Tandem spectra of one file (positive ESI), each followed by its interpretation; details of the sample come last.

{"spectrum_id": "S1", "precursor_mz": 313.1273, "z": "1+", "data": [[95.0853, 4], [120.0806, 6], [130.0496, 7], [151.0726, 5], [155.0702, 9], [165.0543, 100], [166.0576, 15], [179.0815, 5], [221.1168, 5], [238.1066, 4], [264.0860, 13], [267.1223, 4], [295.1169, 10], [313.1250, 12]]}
Likely formula C15H20O7 ([M+H]+, ion C15H21O7+). This scan alone may not settle the call. Confidence 0.80. RT 196 s.
Peaks: 313.1250: C15H21O7+ (precursor); 295.1169: C15H19O6+; 267.1223: C14H19O5+; 221.1168: C13H17O3+; 165.0543: C9H9O3+; 155.0702: C8H11O3+

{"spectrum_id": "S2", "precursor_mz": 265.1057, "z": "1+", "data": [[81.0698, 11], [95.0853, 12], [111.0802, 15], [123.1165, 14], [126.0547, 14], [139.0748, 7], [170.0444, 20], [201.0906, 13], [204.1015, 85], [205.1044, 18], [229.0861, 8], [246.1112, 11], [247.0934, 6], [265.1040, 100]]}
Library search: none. Formula: undetermined. Precursor loses CH2O2 + H2O to 201.0906. By mass alone: 126.0547 C6H8NO2+, 123.1165 C9H15+, 111.0802 C7H11O+, 95.0853 C7H11+, 81.0698 C6H9+. RT 197 s.

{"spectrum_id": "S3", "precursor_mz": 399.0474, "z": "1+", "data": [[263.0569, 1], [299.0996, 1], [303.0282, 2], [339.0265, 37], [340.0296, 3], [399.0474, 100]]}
Likely formula C15H18Cl2N2O5 ([M+Na]+, ion C15H18Cl2N2NaO5+). This ion alone may not settle the call. Confidence 0.75. RT 197 s.
Peaks: 399.0474: C15H18Cl2N2NaO5+ (precursor); 339.0265: C13H14Cl2N2NaO3+; 303.0282: C12H13Cl2N2O3+

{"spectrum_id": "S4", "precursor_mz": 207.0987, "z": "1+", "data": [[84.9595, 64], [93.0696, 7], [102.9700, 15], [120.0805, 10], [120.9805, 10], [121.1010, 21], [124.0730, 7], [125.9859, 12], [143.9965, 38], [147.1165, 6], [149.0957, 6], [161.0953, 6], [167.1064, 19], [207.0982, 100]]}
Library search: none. Formula: undetermined. By mass alone: 167.1064 C10H15O2+, 121.1010 C9H13+, 93.0696 C7H9+. RT 197 s.

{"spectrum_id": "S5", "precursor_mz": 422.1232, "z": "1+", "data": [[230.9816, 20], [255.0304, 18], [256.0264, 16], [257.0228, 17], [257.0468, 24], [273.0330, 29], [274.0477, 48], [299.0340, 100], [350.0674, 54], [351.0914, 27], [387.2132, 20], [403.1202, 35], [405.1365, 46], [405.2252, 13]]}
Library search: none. Formula: undetermined. RT 198 s.

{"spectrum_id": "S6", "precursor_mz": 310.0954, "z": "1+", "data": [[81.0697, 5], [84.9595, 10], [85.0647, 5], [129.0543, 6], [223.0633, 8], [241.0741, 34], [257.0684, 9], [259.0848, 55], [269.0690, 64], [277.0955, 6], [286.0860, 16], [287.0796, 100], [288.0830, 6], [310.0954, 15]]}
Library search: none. Formula: undetermined. By mass alone: 129.0543 C6H9O3+, 81.0697 C6H9+. RT 198 s.

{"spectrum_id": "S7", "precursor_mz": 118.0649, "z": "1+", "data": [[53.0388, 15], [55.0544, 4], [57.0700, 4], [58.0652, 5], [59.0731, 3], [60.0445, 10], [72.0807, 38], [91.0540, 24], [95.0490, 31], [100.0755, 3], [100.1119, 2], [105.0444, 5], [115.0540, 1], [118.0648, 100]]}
Ion formula probably C8H8N+. RT 198 s.

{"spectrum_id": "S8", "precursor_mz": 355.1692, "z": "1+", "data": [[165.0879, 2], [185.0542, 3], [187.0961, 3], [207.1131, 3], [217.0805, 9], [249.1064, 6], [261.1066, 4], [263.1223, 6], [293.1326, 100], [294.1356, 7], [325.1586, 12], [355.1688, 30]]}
Ion formula probably C12H24N6NaO5+. Confidence 0.67. RT 199 s.
Peaks: 355.1688: C12H24N6NaO5+ (precursor); 325.1586: C11H22N6NaO4+; 293.1326: C10H18N6NaO3+; 263.1223: C9H16N6NaO2+; 249.1064: C8H14N6NaO2+
Chance of each structure for C12H24N6O5 [M+Na]+: 0.20 COCN(COC)c1nc(NCO)nc(N(COC)COC)n1; 0.15 COCNc1nc(N(CO)COC)nc(N(COC)COC)n1; 0.65 something else

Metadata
Source: Alternaria
Acquired on: Q Exactive
Preparation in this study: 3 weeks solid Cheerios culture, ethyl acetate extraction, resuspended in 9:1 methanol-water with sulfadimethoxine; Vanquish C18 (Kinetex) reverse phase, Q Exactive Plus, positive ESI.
Material: fungal culture extract
Method: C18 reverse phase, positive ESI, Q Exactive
Time: 3 weeks
Extract: ethyl acetate
Project: Chemical and Genetic Fungal Diversity
Repository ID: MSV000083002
